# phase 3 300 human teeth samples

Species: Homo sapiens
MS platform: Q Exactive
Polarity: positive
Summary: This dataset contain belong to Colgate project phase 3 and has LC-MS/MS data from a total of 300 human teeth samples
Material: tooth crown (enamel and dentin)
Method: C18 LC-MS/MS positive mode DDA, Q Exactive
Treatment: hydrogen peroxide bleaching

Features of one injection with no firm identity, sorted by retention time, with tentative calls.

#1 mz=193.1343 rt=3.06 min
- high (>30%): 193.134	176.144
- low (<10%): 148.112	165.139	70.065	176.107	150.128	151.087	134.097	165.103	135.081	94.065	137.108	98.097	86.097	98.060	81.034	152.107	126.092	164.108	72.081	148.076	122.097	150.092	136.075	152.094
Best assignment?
Best ion formula, uncertain: C11H17N2O+. A better scan would help confirm this. (p = 0.85).
Peak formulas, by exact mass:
  m/z 70.065 C4H8N+
  m/z 72.081 C4H10N+
  m/z 81.034 C5H5O+
  m/z 86.097 C5H12N+
  m/z 94.065 C6H8N+
  m/z 98.060 C5H8NO+
  m/z 98.097 C6H12N+
  m/z 122.097 C8H12N+
  m/z 126.092 C7H12NO+
  m/z 134.097 C9H12N+
  m/z 135.081 C9H11O+
  m/z 137.108 C8H13N2+
  m/z 148.076 C9H10NO+
  m/z 148.112 C10H14N+
  m/z 150.092 C9H12NO+
  m/z 150.128 C10H16N+
  m/z 151.087 C8H11N2O+
  m/z 152.107 C9H14NO+
  m/z 164.108 C10H14NO+
  m/z 165.103 C9H13N2O+
  m/z 165.139 C10H17N2+
  m/z 176.107 C11H14NO+
  m/z 193.134 precursor

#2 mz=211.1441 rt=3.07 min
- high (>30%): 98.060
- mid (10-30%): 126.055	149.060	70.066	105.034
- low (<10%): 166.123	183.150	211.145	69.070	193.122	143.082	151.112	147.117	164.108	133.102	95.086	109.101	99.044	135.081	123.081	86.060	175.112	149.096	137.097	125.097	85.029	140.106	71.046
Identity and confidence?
Ion C11H19N2O2+, likely [M+H]+ of C11H18N2O2; structure open. Likely class: Carboxylic acids and derivatives. (p = 0.86).
Peak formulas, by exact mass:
  m/z 69.070 C5H9+
  m/z 70.066 C4H8N+
  m/z 98.060 C5H8NO+
  m/z 105.034 C7H5O+
  m/z 126.055 C6H8NO2+
  m/z 143.082 C6H11N2O2+
  m/z 151.112 C10H15O+
  m/z 166.123 C10H16NO+
  m/z 183.150 C10H19N2O+
  m/z 211.145 precursor

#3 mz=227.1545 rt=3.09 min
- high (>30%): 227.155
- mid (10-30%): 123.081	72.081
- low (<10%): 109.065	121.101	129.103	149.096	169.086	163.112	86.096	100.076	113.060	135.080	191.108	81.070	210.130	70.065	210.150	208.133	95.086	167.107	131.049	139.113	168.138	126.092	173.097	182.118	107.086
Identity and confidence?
Ion C15H19N2+, likely [M+H]+ of C15H18N2; structure open.

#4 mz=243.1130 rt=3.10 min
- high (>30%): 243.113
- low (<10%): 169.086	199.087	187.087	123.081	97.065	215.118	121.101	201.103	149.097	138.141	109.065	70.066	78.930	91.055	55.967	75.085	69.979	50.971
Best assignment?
Best ion formula, uncertain: C14H15N2O2+. (p = 0.77).
Peak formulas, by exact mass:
  m/z 70.066 C4H8N+
  m/z 91.055 C7H7+
  m/z 97.065 C6H9O+
  m/z 109.065 C7H9O+
  m/z 123.081 C8H11O+
  m/z 149.097 C10H13O+
  m/z 187.087 C11H11N2O+
  m/z 199.087 C12H11N2O+
  m/z 201.103 C12H13N2O+
  m/z 215.118 C13H15N2O+
  m/z 243.113 precursor

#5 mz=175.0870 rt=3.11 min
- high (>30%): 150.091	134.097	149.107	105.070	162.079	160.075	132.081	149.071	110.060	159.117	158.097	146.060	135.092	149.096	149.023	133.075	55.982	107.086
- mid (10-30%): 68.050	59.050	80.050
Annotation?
Best ion formula, uncertain: C10H11N2O+. A better scan would help confirm this.

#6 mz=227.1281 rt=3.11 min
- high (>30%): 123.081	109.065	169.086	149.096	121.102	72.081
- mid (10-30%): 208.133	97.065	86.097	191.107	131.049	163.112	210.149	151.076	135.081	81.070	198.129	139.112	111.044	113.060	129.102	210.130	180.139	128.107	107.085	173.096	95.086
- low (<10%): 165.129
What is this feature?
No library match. Formula: undetermined. Losses from the precursor: 2 H2O to 191.107, 3 H2O to 173.096, CH2O2 + H2O to 163.112, C6H10O4 to 81.070. By mass alone: 149.096 C10H13O+, 139.112 C9H15O+, 135.081 C9H11O+, 123.081 C8H11O+, 121.102 C9H13+, 113.060 C6H9O2+, 111.044 C6H7O2+, 109.065 C7H9O+, 97.065 C6H9O+, 95.086 C7H11+, 86.097 C5H12N+, 81.070 C6H9+, 72.081 C4H10N+. Often a marker: 86.097 (leucine or isoleucine immonium); isomers are possible.

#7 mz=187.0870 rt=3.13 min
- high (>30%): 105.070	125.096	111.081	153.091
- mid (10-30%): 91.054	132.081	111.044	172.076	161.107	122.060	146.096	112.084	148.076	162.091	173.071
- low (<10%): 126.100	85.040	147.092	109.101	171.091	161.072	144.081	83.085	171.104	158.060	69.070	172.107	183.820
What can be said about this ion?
Ion C11H11N2O+, likely [M+H]+ of C11H10N2O; structure open.

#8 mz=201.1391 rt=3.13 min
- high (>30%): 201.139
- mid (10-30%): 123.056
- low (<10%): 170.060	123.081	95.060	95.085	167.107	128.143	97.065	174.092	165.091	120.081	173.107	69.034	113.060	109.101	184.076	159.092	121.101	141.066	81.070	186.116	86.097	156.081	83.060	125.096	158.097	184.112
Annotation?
Best ion formula, uncertain: C13H17N2+. A better scan would help confirm this.

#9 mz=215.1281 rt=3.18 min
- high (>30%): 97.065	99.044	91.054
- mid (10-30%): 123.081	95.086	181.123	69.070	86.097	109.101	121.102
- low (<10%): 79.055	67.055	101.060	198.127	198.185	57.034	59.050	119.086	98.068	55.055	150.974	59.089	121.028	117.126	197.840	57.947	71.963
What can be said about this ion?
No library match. Formula: undetermined. Losses from the precursor: C6H10O4 to 69.070. By mass alone: 123.081 C8H11O+, 121.102 C9H13+, 109.101 C8H13+, 99.044 C5H7O2+, 97.065 C6H9O+, 95.086 C7H11+, 86.097 C5H12N+, 79.055 C6H7+, 69.070 C5H9+, 67.055 C5H7+, 59.050 C3H7O+, 57.034 C3H5O+.

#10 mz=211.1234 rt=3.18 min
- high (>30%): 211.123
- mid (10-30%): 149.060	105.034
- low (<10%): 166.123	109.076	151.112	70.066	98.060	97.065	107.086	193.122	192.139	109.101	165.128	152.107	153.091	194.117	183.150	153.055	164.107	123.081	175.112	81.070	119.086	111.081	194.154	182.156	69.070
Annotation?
Best ion formula, uncertain: C14H15N2+. This spectrum alone may not be enough to confirm it.

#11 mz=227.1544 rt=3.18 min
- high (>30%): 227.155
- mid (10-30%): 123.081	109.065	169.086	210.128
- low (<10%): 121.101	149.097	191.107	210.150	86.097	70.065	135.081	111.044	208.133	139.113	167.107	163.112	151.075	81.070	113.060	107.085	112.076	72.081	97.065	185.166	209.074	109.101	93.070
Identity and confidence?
Ion C15H19N2+, likely [M+H]+ of C15H18N2; structure open.

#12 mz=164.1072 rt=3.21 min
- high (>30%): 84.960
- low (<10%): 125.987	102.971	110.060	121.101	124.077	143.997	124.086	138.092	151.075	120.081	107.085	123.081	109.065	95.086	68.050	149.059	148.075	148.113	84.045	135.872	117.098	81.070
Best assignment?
Best ion formula, uncertain: C10H14NO+. Possibly formed in the source. Much of the strong signal is not assigned to this ion.

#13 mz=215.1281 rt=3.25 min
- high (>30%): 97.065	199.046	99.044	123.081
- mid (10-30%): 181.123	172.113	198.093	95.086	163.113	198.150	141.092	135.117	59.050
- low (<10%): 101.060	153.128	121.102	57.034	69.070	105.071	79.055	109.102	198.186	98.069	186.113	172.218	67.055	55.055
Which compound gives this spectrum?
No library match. Formula: undetermined. By mass alone: 163.113 C11H15O+, 153.128 C10H17O+, 135.117 C10H15+, 123.081 C8H11O+, 109.102 C8H13+, 101.060 C5H9O2+, 99.044 C5H7O2+, 97.065 C6H9O+, 95.086 C7H11+, 79.055 C6H7+, 69.070 C5H9+, 67.055 C5H7+, 59.050 C3H7O+, 57.034 C3H5O+, 55.055 C4H7+.

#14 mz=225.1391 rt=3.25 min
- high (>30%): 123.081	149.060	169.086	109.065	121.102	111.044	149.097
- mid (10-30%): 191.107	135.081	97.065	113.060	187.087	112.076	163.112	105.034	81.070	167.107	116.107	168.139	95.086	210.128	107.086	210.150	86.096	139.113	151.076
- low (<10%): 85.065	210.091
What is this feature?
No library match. Formula: undetermined. By mass alone: 121.102 C9H13+, 116.107 C6H14NO+, 107.086 C8H11+, 95.086 C7H11+, 86.096 C5H12N+, 81.070 C6H9+.

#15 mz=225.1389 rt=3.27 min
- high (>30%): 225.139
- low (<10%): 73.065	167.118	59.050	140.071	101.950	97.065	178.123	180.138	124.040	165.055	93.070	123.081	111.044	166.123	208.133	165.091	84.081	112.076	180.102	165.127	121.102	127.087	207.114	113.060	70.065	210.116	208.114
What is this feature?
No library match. Formula: undetermined. Losses from the precursor: NH3 to 208.114. By mass alone: 121.102 C9H13+, 93.070 C7H9+, 73.065 C4H9O+.

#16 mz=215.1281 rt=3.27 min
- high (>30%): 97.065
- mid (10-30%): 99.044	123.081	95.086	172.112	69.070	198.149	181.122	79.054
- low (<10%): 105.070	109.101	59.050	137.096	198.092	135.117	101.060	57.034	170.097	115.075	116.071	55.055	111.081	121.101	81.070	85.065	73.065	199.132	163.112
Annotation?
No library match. Ranked ion formulas (unconfirmed): C11H19O4+ (score 0.68, explains 79%). Under C11H19O4+: fragments: 137.096 C9H13O+, 135.117 C10H15+, 123.081 C8H11O+, 121.101 C9H13+, 115.075 C6H11O2+, 111.081 C7H11O+, 109.101 C8H13+, 105.070 C8H9+, 101.060 C5H9O2+, 99.044 C5H7O2+, 97.065 C6H9O+, 95.086 C7H11+, 85.065 C5H9O+, 81.070 C6H9+, 79.054 C6H7+, 73.065 C4H9O+, 69.070 C5H9+, 59.050 C3H7O+, 57.034 C3H5O+, 55.055 C4H7+. Losses from the precursor: C6H10O4 to 69.070.

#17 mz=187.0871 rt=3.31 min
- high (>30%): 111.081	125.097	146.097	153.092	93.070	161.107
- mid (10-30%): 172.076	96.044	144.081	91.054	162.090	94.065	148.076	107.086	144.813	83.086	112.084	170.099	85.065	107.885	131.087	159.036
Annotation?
Best ion formula, uncertain: C11H11N2O+. A better scan would help confirm this. Much of the strong signal is not assigned to this ion.

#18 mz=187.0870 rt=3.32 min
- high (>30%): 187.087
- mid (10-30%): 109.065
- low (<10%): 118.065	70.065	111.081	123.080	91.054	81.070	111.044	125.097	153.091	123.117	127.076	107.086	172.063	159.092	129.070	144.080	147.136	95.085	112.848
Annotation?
The ion is C11H11N2O+. A better scan would help confirm this.

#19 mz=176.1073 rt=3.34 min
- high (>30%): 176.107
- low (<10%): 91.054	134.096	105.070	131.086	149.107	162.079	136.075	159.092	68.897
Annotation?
Ion C11H14NO+, likely [M+H]+ of C11H13NO; structure open. (p = 0.80).
Peak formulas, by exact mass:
  m/z 91.054 C7H7+
  m/z 105.070 C8H9+
  m/z 131.086 C10H11+
  m/z 134.096 C9H12N+
  m/z 136.075 C8H10NO+
  m/z 176.107 precursor
